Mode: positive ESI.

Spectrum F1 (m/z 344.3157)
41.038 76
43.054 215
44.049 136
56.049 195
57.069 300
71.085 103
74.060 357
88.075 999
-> Peaks explained: 88.075 C4H10NO+, 74.060 C3H8NO+, 57.069 C4H9+, 56.049 C3H6N+, 44.049 C2H6N+, 43.054 C3H7+. Likely formula C20H41NO3 ([M+H]+, ion C20H42NO3+). Confidence 0.83. RT = 1.9 min

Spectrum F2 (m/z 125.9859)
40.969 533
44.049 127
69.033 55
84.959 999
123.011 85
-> Likely inorganic or metal-containing ion. A better scan would help confirm this. Confidence 0.76. RT = 1.9 min

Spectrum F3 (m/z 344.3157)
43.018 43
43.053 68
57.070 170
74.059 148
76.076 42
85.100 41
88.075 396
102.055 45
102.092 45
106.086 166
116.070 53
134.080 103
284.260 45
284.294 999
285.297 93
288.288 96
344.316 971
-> Mass differences fit C2H4O2 to 284.294. Fragments: 288.288 C17H38NO2+, 284.294 C18H38NO+, 106.086 C4H12NO2+, 88.075 C4H10NO+, 74.059 C3H8NO+, 57.070 C4H9+. Likely formula C20H41NO3 ([M+H]+, ion C20H42NO3+). Confidence 0.89. RT = 1.9 min

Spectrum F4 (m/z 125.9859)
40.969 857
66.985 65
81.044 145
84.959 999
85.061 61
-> Likely inorganic or metal-containing ion. Confidence 0.80. RT = 1.9 min

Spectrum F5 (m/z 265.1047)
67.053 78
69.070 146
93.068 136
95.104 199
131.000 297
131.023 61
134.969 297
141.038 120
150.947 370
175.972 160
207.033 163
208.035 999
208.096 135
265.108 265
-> Tentative composition C12H18NaO5+. A better scan would help confirm this. Confidence 0.80. RT = 2.0 min

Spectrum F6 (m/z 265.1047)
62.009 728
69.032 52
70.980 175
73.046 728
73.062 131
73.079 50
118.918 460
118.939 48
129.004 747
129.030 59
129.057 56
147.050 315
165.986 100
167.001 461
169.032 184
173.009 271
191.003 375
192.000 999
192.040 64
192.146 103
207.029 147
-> Tentative composition C12H18NaO5+. A better scan would help confirm this. Some main peaks are unassigned, so the spectrum may be mixed. RT = 2.0 min

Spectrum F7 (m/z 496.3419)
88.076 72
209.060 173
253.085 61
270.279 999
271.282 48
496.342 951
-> Tentative composition C31H46NO4+. A better scan would help confirm this. Confidence 0.82. RT = 2.0 min

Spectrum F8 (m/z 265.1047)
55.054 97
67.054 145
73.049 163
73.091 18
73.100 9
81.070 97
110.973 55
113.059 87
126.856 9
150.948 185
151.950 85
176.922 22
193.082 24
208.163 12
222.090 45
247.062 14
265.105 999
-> Tentative composition C12H18NaO5+. A better scan would help confirm this. RT = 2.0 min

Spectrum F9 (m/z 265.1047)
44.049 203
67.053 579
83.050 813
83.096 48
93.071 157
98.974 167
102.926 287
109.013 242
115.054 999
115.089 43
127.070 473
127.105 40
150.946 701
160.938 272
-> Tentative composition C12H18NaO5+. A better scan would help confirm this. Confidence 0.74. RT = 2.0 min

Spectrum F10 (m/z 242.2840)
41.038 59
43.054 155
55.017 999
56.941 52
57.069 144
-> Composition C16H36N+; not identified further. A better scan would help confirm this. Some main peaks are unassigned, so the spectrum may be mixed. RT = 2.0 min

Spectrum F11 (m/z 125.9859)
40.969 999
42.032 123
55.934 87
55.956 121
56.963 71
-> Likely inorganic or metal-containing ion. Confidence 0.80. RT = 2.0 min

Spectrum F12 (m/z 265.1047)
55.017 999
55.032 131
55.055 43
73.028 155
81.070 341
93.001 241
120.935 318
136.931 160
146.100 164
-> Fragments: 81.070 C6H9+, 73.028 C3H5O2+, 55.055 C4H7+, 55.017 C3H3O+. Tentative composition C12H18NaO5+. Confidence 0.61. RT = 2.1 min

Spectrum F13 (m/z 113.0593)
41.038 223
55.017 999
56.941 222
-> Assigned ions: 55.017 C3H3O+, 41.038 C3H5+. Tentative composition C6H9O2+. Confidence 0.83. RT = 2.1 min

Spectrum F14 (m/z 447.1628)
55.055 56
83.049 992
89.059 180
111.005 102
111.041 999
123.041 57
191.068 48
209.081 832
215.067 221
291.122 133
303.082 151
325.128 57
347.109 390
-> Fragments: 111.041 C4H8NaO2+, 83.049 C5H7O+. Likely formula C21H28O9 ([M+Na]+, ion C21H28NaO9+). Confidence 0.88. RT = 2.1 min.
Chance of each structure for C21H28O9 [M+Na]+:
16% CC=C(C)C(=O)OC(c1cc(OC)c2c(c1)OCO2)C(C)OC(=O)C(C)(O)C(C)O (in silico)
84% other

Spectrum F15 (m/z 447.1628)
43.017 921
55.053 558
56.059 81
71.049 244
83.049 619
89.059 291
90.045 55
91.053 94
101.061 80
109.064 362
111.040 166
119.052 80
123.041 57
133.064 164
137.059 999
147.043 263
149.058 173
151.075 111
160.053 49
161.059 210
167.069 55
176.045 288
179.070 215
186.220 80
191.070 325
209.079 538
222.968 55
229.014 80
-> Fragments: 137.059 C8H9O2+, 83.049 C5H7O+, 43.017 C2H3O+. Likely formula C21H28O9 ([M+Na]+, ion C21H28NaO9+). Confidence 0.77. RT = 2.1 min

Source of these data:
Organism: Thapsia garganica
Preparation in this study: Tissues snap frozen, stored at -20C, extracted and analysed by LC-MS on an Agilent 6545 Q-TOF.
Dataset: Thapsia Chemical Defense
